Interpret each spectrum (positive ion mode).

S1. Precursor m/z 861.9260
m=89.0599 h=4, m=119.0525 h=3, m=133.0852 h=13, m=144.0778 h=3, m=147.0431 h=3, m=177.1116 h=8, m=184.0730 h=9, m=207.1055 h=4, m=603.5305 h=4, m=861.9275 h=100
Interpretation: By mass alone: 89.0599 C4H9O2+. Often a marker: 89.0599 (polyethylene glycol unit); isomers are possible. Eluted at 8.8 min.

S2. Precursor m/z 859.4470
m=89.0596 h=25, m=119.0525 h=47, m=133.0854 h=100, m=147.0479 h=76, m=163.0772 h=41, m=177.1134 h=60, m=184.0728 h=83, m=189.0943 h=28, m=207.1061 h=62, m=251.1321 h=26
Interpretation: By mass alone: 89.0596 C4H9O2+. Often a marker: 89.0596 (polyethylene glycol unit); isomers are possible. Eluted at 8.8 min.

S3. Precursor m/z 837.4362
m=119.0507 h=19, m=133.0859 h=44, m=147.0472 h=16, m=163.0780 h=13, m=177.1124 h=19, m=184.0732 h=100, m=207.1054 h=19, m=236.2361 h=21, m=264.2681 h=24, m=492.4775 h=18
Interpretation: By mass alone: 133.0859 C6H13O3+. Often a marker: 133.0859 (polyethylene glycol unit); isomers are possible. Eluted at 8.8 min.

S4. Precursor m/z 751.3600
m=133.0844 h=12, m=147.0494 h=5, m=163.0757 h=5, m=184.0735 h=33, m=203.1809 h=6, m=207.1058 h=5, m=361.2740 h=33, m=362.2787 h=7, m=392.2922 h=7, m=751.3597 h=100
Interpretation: Unassigned. Eluted at 8.9 min.

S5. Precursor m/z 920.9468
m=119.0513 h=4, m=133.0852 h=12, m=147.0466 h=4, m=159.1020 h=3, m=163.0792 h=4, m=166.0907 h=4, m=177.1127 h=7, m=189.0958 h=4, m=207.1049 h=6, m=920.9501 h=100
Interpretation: By mass alone: 159.1020 C8H15O3+. Eluted at 9.3 min.

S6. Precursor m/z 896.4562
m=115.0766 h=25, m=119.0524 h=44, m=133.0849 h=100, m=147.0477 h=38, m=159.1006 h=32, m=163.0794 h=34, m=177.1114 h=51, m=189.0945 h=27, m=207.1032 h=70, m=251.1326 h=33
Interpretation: Unassigned. Eluted at 9.3 min.

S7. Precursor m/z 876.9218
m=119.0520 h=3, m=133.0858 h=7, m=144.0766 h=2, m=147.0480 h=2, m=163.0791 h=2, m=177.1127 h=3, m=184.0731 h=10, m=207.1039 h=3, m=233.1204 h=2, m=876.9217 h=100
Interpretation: By mass alone: 133.0858 C6H13O3+. Often a marker: 133.0858 (polyethylene glycol unit); isomers are possible. Eluted at 9.3 min.

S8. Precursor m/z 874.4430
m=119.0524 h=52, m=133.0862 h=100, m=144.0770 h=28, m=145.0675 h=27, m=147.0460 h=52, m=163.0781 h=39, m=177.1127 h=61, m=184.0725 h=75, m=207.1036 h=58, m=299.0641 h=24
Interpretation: By mass alone: 133.0862 C6H13O3+. Often a marker: 133.0862 (polyethylene glycol unit); isomers are possible. Eluted at 9.3 min.

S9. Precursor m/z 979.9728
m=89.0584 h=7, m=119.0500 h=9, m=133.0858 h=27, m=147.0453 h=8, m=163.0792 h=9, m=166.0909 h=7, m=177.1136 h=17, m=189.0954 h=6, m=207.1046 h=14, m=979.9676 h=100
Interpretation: By mass alone: 133.0858 C6H13O3+, 89.0584 C4H9O2+. Often a marker: 133.0858 (polyethylene glycol unit), 89.0584 (polyethylene glycol unit); isomers are possible. Eluted at 9.8 min.

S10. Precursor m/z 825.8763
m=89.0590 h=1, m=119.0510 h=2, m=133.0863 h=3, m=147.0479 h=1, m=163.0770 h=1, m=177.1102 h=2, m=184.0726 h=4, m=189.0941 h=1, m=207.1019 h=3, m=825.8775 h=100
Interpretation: By mass alone: 133.0863 C6H13O3+, 89.0590 C4H9O2+. Often a marker: 133.0863 (polyethylene glycol unit), 89.0590 (polyethylene glycol unit); isomers are possible. Eluted at 9.9 min.

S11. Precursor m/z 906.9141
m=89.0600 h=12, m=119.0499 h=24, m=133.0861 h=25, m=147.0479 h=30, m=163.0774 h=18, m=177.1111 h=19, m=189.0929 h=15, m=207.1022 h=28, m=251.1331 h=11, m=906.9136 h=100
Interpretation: By mass alone: 133.0861 C6H13O3+, 89.0600 C4H9O2+. Often a marker: 133.0861 (polyethylene glycol unit), 89.0600 (polyethylene glycol unit); isomers are possible. Eluted at 10.3 min.

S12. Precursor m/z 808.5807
m=146.9820 h=21, m=184.0741 h=100 C12H10NO+, m=185.0778 h=7, m=622.4839 h=5, m=623.4973 h=13, m=625.5146 h=4, m=747.4898 h=6, m=749.5206 h=6, m=806.5725 h=5, m=808.5826 h=4 C46H83NO8P+ (precursor)
Interpretation: Tentatively the lipid PC 38:5 (C46H82NO8P, [M+H]+). Eluted at 10.4 min.

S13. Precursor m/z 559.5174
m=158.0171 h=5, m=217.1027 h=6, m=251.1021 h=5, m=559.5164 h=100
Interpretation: The ion is C34H68N2NaO2+. This ion alone may not settle the call. Eluted at 11.8 min.

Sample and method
Source: Homo sapiens
Acquired on: maXis
Sample: material: plasma
Data set: S aureus infection biomarkers
Tags: GNPS, Metabolomics, plasma, human
